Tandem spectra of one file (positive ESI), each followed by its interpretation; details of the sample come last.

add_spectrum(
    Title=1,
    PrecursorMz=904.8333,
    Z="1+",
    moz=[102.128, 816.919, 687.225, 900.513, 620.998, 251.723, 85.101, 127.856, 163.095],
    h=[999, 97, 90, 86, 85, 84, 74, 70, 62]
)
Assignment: Ion formula probably C57H110NO6+. (p = 0.83).
Peak assignments: 85.101 C6H13+

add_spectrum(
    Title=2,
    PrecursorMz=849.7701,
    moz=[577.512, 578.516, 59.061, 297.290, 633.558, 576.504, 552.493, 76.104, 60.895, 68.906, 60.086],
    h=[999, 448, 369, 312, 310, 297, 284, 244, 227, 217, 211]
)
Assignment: Ion formula probably C57H101O4+. Some main peaks are unassigned, so the spectrum may be mixed.

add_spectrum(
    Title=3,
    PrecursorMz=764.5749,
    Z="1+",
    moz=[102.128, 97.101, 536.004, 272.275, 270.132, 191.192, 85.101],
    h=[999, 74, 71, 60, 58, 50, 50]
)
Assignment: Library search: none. No confident formula. By mass alone: 102.128 C6H16N+, 97.101 C7H13+.

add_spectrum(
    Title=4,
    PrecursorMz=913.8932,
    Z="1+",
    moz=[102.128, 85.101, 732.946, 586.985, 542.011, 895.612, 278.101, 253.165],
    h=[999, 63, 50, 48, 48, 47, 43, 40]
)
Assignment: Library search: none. No confident formula. By mass alone: 102.128 C6H16N+, 85.101 C6H13+.

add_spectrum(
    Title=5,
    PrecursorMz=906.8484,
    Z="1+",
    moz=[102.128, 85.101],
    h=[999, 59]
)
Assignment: Ion formula probably C57H112NO6+. (p = 0.85).
Peak assignments: 85.101 C6H13+

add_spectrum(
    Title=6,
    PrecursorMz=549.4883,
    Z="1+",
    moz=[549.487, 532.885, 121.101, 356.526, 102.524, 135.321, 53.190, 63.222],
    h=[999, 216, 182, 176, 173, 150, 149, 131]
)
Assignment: Ion formula probably C35H65O4+. This scan alone may not settle the call.

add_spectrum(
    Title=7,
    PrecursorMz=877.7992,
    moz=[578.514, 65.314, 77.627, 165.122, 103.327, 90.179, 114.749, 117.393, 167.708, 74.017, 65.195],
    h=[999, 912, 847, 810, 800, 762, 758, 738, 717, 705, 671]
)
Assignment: The ion is C54H105N2O6+. Another ion of the same compound would help confirm this. Some main peaks are unassigned, so the spectrum may be mixed.

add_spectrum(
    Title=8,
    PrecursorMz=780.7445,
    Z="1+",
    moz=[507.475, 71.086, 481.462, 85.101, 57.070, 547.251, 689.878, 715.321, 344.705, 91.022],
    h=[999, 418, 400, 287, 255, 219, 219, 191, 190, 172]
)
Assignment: The ion is C49H98NO5+.

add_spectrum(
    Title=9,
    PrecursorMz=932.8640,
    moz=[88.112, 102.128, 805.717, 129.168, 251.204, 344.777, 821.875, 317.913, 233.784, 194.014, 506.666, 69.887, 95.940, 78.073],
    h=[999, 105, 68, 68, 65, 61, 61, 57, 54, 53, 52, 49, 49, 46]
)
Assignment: Ion formula probably C59H114NO6+. (p = 0.75).

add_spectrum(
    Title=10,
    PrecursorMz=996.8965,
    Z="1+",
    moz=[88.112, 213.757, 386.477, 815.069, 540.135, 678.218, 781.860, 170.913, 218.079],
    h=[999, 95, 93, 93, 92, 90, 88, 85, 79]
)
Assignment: Ion formula probably C64H118NO6+. Likely class: Glycerolipids. (p = 0.83).

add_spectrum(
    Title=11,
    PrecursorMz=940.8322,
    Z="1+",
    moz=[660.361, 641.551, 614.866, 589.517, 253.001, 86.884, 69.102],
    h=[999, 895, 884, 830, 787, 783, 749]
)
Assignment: Ion formula probably C60H110NO6+. Some main peaks are unassigned, so the spectrum may be mixed.

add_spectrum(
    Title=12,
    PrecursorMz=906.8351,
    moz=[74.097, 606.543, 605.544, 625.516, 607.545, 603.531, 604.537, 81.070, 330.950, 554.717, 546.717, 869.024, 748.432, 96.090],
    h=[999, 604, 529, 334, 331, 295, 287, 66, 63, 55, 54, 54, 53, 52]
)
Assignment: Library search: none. No confident formula. By mass alone: 81.070 C6H9+, 74.097 C4H12N+.

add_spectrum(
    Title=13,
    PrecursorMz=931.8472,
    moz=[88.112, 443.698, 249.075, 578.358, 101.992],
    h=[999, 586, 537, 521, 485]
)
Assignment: Ion formula probably C58H111N2O6+. Another ion of the same compound would help confirm this. Some main peaks are unassigned, so the spectrum may be mixed.

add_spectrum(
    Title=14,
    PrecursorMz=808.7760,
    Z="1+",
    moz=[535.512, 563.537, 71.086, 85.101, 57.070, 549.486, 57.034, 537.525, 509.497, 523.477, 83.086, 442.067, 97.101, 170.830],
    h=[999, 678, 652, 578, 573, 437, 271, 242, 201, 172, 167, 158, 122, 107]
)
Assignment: The ion is C51H102NO5+.

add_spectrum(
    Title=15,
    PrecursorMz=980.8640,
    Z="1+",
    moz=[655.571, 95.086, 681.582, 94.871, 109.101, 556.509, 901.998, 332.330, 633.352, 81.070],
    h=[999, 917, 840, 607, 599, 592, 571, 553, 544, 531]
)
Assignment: The ion is C63H114NO6+. Likely class: Glycerolipids. (p = 0.92).
Peak assignments: 81.070 C6H9+; 95.086 C7H11+; 109.101 C8H13+; 332.330 C23H42N+; 556.509 C37H66NO2+; 681.582 C45H77O4+

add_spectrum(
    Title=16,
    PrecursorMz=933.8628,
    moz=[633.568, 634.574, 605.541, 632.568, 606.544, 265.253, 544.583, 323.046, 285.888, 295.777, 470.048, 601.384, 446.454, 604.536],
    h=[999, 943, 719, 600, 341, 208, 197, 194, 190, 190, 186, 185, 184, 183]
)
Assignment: Ion formula probably C58H113N2O6+. Another ion of the same compound would help confirm this.

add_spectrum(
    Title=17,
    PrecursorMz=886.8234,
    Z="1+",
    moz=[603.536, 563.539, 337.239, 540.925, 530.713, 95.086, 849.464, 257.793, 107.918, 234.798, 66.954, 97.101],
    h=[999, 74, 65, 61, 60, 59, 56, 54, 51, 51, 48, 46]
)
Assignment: Ion formula probably C57H108NO5+.
Peak assignments: 95.086 C7H11+; 97.101 C7H13+; 337.239 C20H33O4+; 563.539 C37H71O3+; 603.536 C39H71O4+

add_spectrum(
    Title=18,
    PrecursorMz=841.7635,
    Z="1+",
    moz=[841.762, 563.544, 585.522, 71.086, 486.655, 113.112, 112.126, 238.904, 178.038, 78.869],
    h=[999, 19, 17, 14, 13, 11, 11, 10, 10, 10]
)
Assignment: The ion is C53H102NaO5+. Another ion of the same compound would help confirm this.

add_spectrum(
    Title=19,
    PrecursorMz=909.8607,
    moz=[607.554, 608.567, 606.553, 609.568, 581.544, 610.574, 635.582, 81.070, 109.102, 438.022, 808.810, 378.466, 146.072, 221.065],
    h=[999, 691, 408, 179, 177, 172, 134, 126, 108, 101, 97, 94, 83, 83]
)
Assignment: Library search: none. No confident formula. By mass alone: 109.102 C8H13+, 81.070 C6H9+.

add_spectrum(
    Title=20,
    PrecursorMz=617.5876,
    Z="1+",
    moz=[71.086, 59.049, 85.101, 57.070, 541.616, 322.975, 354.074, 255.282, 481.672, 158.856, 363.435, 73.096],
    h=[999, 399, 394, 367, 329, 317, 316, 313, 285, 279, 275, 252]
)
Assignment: Ion formula probably C41H77O3+. Some main peaks are unassigned, so the spectrum may be mixed.

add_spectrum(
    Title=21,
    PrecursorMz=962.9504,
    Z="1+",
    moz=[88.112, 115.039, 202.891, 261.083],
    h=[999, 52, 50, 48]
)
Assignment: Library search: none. No confident formula. By mass alone: 115.039 C5H7O3+, 88.112 C5H14N+.

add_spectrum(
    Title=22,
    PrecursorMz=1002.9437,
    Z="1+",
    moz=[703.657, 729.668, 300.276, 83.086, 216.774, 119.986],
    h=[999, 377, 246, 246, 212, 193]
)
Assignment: The ion is C64H124NO6+.

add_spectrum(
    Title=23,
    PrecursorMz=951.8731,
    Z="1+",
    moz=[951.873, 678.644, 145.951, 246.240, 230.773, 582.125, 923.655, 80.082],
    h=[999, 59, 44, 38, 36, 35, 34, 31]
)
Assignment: The ion is C61H116NaO5+. Another ion of the same compound would help confirm this.

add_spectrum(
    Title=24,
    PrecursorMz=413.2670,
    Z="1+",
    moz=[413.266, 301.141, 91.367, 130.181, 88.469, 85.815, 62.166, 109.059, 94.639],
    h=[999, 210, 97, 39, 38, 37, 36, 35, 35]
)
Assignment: The ion is C24H38NaO4+. This scan alone may not settle the call.

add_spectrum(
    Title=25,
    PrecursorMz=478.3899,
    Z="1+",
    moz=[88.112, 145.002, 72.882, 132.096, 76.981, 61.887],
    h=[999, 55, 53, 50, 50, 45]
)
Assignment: Ion formula probably C29H52NO4+. Likely class: Steroids and steroid derivatives. (p = 0.82).
Peak assignments: 88.112 C5H14N+

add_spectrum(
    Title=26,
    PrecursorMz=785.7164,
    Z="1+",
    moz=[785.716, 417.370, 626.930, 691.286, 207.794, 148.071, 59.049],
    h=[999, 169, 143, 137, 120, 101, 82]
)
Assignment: The ion is C53H94NaO2+. Another ion of the same compound would help confirm this.

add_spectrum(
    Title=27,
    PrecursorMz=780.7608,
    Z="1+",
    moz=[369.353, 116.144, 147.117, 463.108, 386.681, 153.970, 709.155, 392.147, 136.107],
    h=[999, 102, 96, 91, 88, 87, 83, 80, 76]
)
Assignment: Likely the lipid CE 26:1 (C53H94O2, [M+NH4]+). (p = 0.81).
Peak assignments: 147.117 C11H15+; 369.353 C27H45+

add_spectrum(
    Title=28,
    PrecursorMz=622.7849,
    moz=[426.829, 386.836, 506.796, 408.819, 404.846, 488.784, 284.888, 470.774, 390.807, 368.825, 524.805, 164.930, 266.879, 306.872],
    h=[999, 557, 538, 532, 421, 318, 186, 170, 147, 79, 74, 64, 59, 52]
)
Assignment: Reads as inorganic or metal-containing ion. (p = 0.80).

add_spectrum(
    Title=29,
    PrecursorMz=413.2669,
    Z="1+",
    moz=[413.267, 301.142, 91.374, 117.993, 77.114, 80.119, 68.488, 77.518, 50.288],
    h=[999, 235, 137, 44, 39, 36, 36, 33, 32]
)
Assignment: The ion is C24H38NaO4+. This scan alone may not settle the call.

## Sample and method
Organism or sample type: Homo sapiens
Mass spectrometer: Thermo Q Exactive Orbitrap
Study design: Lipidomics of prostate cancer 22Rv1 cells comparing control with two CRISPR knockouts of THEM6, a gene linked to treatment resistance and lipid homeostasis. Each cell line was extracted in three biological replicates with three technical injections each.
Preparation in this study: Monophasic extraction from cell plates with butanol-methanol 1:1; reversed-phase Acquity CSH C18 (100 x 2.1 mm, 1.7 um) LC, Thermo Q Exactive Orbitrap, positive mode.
Material: prostate cancer cells
Strain: 22Rv1
Genotype: THEM6 knockout 2 (CRISPR)
Extract: butanol-methanol 1:1
Project: THEM6-mediated lipid remodelling sustains stress resistance in cancer (Part 2)
Accession: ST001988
